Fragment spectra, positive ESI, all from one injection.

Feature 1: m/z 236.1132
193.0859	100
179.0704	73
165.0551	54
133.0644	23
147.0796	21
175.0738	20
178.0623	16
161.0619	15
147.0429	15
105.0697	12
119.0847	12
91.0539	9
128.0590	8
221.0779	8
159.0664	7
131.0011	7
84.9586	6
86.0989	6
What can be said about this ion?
Fragments with one fitting formula: 119.0847 C9H11+. Observed at 3.8 min.

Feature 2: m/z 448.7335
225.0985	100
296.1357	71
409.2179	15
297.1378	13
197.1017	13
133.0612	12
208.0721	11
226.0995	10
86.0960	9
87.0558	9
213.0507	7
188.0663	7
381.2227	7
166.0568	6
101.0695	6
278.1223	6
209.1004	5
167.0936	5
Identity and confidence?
Fragments with one fitting formula: 87.0558 C3H7N2O+, 86.0960 C5H12N+. Observed at 3.0 min.

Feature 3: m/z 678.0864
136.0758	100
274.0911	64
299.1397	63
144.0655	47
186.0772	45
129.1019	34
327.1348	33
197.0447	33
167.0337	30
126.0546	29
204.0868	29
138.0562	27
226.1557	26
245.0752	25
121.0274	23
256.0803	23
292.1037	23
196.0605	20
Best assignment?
Fragments with one fitting formula: 144.0655 C6H10NO3+, 136.0758 C8H10NO+. Possible markers: 136.0758 (tyrosine immonium). Observed at 3.7 min.

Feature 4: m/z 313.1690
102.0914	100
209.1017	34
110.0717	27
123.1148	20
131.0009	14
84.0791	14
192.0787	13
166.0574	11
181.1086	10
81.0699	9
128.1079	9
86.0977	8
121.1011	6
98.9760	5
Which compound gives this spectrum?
Fragments with one fitting formula: 121.1011 C9H13+, 102.0914 C5H12NO+, 81.0699 C6H9+. Observed at 2.9 min.

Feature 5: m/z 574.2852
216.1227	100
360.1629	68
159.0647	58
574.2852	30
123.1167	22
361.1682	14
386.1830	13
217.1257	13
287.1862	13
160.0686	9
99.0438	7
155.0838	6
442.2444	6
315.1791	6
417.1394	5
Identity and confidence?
Ion formula probably C27H44NO12+. Observed at 4.4 min.

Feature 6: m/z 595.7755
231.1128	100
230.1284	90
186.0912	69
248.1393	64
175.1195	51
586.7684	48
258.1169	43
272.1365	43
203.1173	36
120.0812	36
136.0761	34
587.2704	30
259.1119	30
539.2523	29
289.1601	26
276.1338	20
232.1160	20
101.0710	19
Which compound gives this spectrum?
Fragments with one fitting formula: 136.0761 C8H10NO+, 120.0812 C8H10N+, 101.0710 C4H9N2O+. Possible markers: 136.0761 (tyrosine immonium), 120.0812 (phenylalanine immonium). Observed at 2.9 min.

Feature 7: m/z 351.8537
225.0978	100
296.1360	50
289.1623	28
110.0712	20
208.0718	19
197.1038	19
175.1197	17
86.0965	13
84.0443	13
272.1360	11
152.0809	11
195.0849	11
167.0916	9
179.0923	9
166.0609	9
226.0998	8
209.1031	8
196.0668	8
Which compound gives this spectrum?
Fragments with one fitting formula: 86.0965 C5H12N+, 84.0443 C4H6NO+. Observed at 3.0 min.

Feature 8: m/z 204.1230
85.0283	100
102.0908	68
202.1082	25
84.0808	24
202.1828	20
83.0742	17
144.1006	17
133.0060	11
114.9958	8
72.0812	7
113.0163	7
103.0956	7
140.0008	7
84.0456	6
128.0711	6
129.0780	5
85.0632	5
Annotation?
Neutral losses: C2H4O2 to 144.1006. Ion formula probably C9H18NO4+. Another ion of the same compound would help confirm this. Observed at 0.2 min.

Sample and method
Organism or sample type: Homo sapiens
Instrument: maXis
Material: blood plasma
Dataset: HNRC Plasma Samples - HIV+ and Control Patients - U19
Tags: U19, HIV, Depression, Human, Plasma, HNRC
Accession: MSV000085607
